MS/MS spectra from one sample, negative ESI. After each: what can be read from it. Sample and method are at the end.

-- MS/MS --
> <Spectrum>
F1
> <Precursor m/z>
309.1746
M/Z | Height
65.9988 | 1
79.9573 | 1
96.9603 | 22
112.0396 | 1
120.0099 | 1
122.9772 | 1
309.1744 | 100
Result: [M-H]- of C14H30O5S; probably C12-ae1s (tentative), CCCCCCCCCCCCOCCOS(=O)(=O)O or a near isomer. tR 26 s. Energy setting: 30.
Structure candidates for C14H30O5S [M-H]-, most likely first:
  0.81 C12-ae1s (tentative), CCCCCCCCCCCCOCCOS(=O)(=O)O
  0.19 something else

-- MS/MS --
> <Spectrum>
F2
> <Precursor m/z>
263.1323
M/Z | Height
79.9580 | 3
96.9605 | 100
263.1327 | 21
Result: Best ion formula, uncertain: C12H23O4S-. This ion alone may not settle the call. tR 26 s. Energy setting: 30.

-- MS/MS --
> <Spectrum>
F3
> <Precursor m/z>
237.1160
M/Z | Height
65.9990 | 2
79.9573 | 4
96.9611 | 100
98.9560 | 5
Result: Best ion formula, uncertain: C10H21O4S-. This ion alone may not settle the call. tR 25 s. Energy setting: 30.

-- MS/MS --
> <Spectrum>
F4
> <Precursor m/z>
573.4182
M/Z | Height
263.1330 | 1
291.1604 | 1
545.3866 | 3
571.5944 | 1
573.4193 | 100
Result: Peaks explained: 545.3866 C30H57O6S-, 291.1604 C17H23O4-, 263.1330 C12H23O4S-. Best ion formula, uncertain: C32H61O6S-. tR 24 s. Energy setting: 30.

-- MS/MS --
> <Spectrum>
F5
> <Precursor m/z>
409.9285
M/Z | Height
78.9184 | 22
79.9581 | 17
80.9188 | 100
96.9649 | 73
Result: Reads as inorganic or metal-containing ion. A better scan would help confirm this. tR 22 s. Energy setting: 30.

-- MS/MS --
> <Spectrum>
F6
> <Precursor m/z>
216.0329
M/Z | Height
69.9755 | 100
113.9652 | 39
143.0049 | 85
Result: Best ion formula, uncertain: C8H10NO4S-. tR 22 s. Energy setting: 30.

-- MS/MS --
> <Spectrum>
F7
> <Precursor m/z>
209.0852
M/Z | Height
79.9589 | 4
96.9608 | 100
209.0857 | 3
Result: Reads as inorganic or metal-containing ion. tR 25 s. Energy setting: 30.

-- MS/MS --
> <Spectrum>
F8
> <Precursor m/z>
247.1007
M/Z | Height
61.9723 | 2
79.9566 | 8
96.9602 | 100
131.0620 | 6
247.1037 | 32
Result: Tentative formulas, best first: C11H19O4S-, score 0.33. tR 26 s. Energy setting: 30.

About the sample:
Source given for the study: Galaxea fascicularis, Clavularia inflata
MS platform: ABI Sciex 6600 TripleTOF
This injection: material: whole coral holobiont; time: 72 h; treatment: heat stress (33 °C); method: HILIC, negative mode; chromatography: HILIC; ACQUITY UPLC BEH Amide (100 x 2.1mm,1.7um)
Dataset: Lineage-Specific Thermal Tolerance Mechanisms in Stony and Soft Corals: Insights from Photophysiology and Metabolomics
